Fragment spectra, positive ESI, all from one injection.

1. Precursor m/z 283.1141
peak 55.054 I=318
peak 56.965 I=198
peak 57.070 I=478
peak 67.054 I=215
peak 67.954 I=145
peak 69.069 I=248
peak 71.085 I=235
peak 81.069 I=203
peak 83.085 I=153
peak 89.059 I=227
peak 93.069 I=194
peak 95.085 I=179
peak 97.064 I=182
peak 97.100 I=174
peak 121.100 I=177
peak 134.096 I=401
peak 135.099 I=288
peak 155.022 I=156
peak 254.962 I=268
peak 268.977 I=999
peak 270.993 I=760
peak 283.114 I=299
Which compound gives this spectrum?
Best ion formula, uncertain: C12H20NaO6+. This ion alone may not settle the call. Elutes at 12.2 min.

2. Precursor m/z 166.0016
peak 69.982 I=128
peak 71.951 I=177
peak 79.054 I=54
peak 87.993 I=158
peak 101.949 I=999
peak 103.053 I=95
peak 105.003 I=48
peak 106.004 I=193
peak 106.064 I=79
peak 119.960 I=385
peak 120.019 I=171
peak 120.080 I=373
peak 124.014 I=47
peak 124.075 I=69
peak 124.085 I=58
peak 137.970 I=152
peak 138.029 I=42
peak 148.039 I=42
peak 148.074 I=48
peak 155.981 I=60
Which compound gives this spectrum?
Likely inorganic or metal-containing ion. A better scan would help confirm this. Elutes at 12.1 min.

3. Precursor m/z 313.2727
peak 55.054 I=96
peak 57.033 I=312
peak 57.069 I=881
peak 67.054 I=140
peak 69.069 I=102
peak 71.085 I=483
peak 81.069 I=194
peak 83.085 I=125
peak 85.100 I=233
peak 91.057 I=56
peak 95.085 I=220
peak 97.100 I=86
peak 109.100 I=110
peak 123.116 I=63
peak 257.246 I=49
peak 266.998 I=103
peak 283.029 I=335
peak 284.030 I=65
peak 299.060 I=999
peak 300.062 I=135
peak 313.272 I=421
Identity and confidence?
The ion is C19H37O3+. Elutes at 12.3 min.
Peaks:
55.054 C4H7+
57.033 C3H5O+
57.069 C4H9+
67.054 C5H7+
69.069 C5H9+
71.085 C5H11+
81.069 C6H9+
83.085 C6H11+
85.100 C6H13+
95.085 C7H11+
97.100 C7H13+
109.100 C8H13+
123.116 C9H15+
257.246 C16H33O2+
313.272 precursor

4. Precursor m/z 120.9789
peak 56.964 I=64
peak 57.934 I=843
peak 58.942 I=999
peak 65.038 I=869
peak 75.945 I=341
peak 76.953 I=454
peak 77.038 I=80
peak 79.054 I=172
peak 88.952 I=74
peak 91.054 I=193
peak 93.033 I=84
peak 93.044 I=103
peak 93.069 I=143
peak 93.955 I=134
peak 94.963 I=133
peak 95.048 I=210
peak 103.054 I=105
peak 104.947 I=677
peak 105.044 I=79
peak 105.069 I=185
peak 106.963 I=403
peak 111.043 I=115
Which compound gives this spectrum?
Likely inorganic or metal-containing ion. Elutes at 12.5 min.

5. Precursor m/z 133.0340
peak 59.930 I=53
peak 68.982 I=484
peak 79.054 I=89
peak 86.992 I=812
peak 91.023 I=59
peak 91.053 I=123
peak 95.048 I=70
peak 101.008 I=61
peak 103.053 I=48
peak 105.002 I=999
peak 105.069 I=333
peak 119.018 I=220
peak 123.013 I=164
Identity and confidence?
Reads as magnesium adduct ion (MgC3H9O4+). Elutes at 12.5 min.

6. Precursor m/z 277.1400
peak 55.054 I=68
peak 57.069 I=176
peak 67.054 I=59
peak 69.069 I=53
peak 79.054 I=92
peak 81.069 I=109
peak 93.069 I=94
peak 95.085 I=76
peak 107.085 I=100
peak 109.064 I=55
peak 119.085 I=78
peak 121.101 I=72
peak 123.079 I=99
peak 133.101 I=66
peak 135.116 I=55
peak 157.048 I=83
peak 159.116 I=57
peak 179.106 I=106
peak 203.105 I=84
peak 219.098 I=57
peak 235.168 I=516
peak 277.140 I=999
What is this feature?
Likely formula C14H22O4 ([M+Na]+, ion C14H22NaO4+). Elutes at 12.3 min.
Peaks:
55.054 C4H7+
57.069 C4H9+
67.054 C5H7+
69.069 C5H9+
79.054 C6H7+
81.069 C6H9+
93.069 C7H9+
95.085 C7H11+
107.085 C8H11+
109.064 C7H9O+
119.085 C9H11+
121.101 C9H13+
123.079 C8H11O+
133.101 C10H13+
135.116 C10H15+
157.048 C7H9O4+
159.116 C12H15+
179.106 C11H15O2+
203.105 C13H15O2+
219.098 C11H16NaO3+
277.140 precursor

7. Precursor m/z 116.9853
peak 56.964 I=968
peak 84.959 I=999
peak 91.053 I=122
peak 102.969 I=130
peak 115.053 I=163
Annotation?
Likely inorganic or metal-containing ion. Elutes at 12.3 min.

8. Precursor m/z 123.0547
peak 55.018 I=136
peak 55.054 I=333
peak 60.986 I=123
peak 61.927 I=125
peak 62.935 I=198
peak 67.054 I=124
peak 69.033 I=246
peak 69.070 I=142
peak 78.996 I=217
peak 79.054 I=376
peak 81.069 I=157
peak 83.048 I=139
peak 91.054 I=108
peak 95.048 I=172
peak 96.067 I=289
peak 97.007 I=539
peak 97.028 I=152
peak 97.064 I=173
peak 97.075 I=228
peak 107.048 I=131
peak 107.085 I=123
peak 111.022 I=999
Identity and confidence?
The ion is C6H7N2O+. A better scan would help confirm this. Some main peaks are unassigned, so the spectrum may be mixed. Elutes at 12.1 min.

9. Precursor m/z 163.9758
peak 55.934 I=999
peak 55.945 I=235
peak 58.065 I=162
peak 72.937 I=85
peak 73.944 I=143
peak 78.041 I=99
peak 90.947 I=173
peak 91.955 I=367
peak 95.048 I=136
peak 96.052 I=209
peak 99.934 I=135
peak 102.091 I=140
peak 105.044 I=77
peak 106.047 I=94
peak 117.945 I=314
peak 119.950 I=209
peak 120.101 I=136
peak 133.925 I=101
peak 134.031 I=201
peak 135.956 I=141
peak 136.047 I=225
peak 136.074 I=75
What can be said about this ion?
Likely inorganic or metal-containing ion. Elutes at 12.2 min.

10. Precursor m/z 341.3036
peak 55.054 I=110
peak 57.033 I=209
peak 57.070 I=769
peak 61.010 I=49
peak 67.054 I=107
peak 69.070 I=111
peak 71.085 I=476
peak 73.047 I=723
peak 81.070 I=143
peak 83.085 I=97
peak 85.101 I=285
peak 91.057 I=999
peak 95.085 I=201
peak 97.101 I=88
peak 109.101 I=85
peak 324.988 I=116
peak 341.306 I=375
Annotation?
The ion is C21H41O3+. Elutes at 12.1 min.
Peaks:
55.054 C4H7+
57.033 C3H5O+
57.070 C4H9+
67.054 C5H7+
69.070 C5H9+
71.085 C5H11+
81.070 C6H9+
83.085 C6H11+
85.101 C6H13+
95.085 C7H11+
97.101 C7H13+
109.101 C8H13+
341.306 precursor

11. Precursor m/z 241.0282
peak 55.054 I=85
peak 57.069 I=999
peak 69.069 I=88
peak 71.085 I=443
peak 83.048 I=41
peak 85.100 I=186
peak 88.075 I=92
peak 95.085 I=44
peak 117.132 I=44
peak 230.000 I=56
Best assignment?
The ion is C12H10NaO2S+. This ion alone may not settle the call. Elutes at 12.4 min.

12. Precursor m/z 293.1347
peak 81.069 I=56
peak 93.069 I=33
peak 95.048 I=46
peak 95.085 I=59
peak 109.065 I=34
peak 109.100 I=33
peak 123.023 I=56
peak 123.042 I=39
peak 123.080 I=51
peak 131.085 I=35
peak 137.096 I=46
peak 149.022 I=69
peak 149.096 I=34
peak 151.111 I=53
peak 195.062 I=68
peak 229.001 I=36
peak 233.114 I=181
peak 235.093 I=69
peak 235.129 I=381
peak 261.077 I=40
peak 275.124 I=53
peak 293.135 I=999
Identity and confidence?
Likely formula C14H22O5 ([M+Na]+, ion C14H22NaO5+). Elutes at 12.3 min.
Peaks:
81.069 C6H9+
93.069 C7H9+
95.048 C6H7O+
95.085 C7H11+
109.065 C7H9O+
109.100 C8H13+
123.042 C5H8NaO2+
123.080 C8H11O+
131.085 C10H11+
137.096 C9H13O+
149.022 C8H5O3+
149.096 C10H13O+
151.111 C10H15O+
195.062 C8H12NaO4+
233.114 C12H18NaO3+
235.093 C11H16NaO4+
235.129 C12H20NaO3+
275.124 C14H20NaO4+
293.135 precursor

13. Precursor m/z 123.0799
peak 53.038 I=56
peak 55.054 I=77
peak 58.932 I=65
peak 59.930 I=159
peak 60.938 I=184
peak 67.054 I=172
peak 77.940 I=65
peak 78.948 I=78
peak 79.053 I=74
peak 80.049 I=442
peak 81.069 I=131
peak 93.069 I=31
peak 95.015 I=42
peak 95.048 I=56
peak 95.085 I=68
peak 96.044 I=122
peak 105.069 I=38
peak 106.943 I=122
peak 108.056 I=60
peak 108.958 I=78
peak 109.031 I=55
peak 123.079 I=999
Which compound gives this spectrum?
Likely formula C8H10O ([M+H]+, ion C8H11O+). Elutes at 12.5 min.

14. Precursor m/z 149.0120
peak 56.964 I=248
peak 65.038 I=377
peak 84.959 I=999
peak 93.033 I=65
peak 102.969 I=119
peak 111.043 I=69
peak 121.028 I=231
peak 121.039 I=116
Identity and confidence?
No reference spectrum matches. No formula scored well. Mass differences fit C2H6O to 102.969. Elutes at 12.2 min.

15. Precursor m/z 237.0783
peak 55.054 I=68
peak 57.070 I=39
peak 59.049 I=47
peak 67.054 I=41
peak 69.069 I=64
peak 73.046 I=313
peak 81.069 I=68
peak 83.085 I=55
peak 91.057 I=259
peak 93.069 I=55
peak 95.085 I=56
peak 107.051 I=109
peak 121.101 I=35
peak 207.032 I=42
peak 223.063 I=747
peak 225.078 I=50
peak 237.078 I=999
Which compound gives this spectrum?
Likely siloxane background ion. Elutes at 12.1 min.

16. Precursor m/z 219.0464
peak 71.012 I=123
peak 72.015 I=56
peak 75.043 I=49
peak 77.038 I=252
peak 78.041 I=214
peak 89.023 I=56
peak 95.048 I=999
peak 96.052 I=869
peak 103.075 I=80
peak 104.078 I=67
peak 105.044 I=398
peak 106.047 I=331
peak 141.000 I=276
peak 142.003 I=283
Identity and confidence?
[M+H]+ of C12H10O2S; best candidate, uncertain: Diphenylsulfone, O=S(=O)(c1ccccc1)c1ccccc1. Some main peaks are unassigned, so the spectrum may be mixed. Elutes at 12.4 min.

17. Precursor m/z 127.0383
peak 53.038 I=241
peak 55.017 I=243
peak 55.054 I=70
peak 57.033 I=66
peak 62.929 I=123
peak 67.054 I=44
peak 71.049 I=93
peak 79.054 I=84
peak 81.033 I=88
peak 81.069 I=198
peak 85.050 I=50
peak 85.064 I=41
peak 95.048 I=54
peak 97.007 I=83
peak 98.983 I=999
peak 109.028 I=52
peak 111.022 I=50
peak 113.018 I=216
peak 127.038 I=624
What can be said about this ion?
The ion is C6H7O3+. Some main peaks are unassigned, so the spectrum may be mixed. Elutes at 12.2 min.

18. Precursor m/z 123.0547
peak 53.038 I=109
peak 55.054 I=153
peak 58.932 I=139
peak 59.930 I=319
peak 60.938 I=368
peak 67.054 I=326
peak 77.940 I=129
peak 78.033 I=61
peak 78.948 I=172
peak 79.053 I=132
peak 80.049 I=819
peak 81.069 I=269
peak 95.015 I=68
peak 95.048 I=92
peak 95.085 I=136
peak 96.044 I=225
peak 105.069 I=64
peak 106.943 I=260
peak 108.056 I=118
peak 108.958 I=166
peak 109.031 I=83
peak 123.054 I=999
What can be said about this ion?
[M+H]+ of C6H6N2O: Nicotinamide, NC(=O)c1cccnc1. Elutes at 12.5 min.

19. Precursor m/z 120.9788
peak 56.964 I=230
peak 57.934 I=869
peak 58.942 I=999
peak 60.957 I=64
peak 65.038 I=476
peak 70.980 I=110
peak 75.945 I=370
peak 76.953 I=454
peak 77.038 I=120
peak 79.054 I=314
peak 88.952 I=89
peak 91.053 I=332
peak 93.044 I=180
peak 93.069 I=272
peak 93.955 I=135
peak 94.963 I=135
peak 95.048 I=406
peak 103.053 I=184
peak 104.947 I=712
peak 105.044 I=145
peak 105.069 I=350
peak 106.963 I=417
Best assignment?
Likely inorganic or metal-containing ion. Elutes at 12.3 min.

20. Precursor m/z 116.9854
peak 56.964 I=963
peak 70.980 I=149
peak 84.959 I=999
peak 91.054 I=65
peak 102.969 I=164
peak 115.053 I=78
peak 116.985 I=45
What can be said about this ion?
Likely inorganic or metal-containing ion. Elutes at 12.1 min.

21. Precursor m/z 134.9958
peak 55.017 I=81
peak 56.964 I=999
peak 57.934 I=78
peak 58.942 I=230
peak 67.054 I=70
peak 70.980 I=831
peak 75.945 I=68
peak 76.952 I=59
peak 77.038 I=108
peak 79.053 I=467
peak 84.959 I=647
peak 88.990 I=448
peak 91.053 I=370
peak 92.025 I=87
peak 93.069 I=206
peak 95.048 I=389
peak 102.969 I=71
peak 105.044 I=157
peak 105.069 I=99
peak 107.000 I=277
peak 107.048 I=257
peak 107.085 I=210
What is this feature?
Reads as calcium adduct ion (CaC2H7O4+). Elutes at 12.2 min.

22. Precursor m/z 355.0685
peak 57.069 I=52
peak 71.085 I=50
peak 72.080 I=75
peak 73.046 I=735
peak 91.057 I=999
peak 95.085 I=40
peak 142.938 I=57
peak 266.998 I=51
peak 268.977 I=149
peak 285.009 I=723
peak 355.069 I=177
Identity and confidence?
Likely siloxane background ion. Elutes at 12.3 min.

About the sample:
Acquired on: Orbitrap Fusion Lumos
Sample: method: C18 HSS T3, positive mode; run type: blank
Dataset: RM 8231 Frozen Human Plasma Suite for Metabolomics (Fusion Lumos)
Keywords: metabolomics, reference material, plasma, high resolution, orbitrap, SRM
